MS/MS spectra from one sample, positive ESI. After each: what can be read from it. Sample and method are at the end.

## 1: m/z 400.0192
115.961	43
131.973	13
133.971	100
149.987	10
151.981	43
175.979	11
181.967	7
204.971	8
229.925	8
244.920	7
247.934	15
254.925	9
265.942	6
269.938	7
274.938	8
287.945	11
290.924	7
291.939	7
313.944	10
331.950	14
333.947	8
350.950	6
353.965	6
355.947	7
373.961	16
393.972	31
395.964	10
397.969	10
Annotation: Reads as inorganic or metal-containing ion. (p = 0.80). Observed at 440 s.

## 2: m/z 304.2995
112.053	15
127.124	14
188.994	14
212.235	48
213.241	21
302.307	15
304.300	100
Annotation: Ion formula probably C21H38N+. Observed at 583 s.

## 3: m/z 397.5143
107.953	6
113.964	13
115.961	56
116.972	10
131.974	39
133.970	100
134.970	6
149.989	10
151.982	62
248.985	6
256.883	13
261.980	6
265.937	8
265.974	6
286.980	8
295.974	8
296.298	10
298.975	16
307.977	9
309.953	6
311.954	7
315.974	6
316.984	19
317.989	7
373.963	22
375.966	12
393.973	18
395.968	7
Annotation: Reads as inorganic or metal-containing ion. (p = 0.80). Observed at 379 s.

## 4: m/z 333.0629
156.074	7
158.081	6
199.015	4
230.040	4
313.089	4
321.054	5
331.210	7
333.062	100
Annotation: Ion formula C12H14N4NaO4S+; adduct and structure open. This ion alone may not settle the call. Observed at 225 s.

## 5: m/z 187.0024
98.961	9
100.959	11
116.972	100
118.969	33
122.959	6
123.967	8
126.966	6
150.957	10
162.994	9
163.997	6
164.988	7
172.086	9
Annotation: Reads as inorganic or metal-containing ion. (p = 0.65). Observed at 696 s.

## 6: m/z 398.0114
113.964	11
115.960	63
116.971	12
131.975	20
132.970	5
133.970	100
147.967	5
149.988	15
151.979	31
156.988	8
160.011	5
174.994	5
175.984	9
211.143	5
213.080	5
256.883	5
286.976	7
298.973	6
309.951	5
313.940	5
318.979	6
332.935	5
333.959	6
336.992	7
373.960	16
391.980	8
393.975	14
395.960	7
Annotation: Reads as inorganic or metal-containing ion. (p = 0.80). Observed at 323 s.

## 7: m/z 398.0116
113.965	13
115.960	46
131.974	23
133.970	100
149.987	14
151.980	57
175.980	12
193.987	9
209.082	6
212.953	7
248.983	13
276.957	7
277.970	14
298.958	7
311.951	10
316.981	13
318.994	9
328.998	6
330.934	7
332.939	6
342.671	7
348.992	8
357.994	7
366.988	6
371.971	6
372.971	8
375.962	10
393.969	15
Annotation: Reads as inorganic or metal-containing ion. (p = 0.80). Observed at 287 s.

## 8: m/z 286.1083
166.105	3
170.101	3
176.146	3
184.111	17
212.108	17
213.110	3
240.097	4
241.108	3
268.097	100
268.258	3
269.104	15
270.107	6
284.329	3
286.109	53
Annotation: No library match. Tentative formulas, best first: C16H16NO4+, score 0.85. The first would be C16H15NO4 as [M+H]+. Assuming C16H16NO4+: assigned ions: 268.097 C16H14NO3+, 184.111 C13H14N+. Mass differences fit H2O to 268.097, C2H2O3 to 212.108. Observed at 288 s.

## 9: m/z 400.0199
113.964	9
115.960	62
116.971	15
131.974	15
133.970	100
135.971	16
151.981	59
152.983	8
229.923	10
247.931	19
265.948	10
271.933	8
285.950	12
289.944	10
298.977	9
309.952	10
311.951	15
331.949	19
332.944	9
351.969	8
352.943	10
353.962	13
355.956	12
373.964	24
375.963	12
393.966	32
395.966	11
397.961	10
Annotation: Reads as inorganic or metal-containing ion. (p = 0.80). Observed at 399 s.

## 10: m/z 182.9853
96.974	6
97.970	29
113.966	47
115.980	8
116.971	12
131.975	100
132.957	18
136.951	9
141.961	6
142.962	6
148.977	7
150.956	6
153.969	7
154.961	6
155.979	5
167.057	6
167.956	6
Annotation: Reads as inorganic or metal-containing ion. (p = 0.80). Observed at 349 s.

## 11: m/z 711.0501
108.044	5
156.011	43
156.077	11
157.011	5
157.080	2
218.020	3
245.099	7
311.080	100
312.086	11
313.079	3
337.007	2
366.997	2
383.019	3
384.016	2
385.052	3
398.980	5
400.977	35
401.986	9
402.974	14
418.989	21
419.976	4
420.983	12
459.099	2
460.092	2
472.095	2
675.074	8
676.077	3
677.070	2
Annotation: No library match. No formula scored well. Observed at 225 s.

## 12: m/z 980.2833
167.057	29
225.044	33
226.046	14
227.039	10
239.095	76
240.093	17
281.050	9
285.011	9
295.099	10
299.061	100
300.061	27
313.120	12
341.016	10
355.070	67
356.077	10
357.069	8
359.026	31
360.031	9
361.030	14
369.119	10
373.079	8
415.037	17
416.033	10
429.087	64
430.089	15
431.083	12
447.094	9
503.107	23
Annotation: Reads as siloxane background ion. (p = 0.95). Observed at 656 s.

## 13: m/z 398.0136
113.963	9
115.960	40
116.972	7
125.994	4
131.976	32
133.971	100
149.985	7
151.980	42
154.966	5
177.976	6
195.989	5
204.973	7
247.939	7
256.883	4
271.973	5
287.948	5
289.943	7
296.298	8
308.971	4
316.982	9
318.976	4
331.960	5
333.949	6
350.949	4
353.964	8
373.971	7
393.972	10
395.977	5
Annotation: Reads as inorganic or metal-containing ion. (p = 0.80). Observed at 396 s.

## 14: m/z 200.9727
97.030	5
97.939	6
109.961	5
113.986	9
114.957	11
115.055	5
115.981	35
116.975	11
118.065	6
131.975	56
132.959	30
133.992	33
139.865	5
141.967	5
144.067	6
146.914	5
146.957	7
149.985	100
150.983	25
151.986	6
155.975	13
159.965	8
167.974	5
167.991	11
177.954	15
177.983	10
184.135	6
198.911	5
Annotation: Reads as inorganic or metal-containing ion. (p = 0.80). Observed at 747 s.

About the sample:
Acquired on: maXis
This injection: run type: pooled QC; method: positive ESI, C18, maXis qTOF
Study: BileAcid - AnimalExtracts 88 positive
Accession: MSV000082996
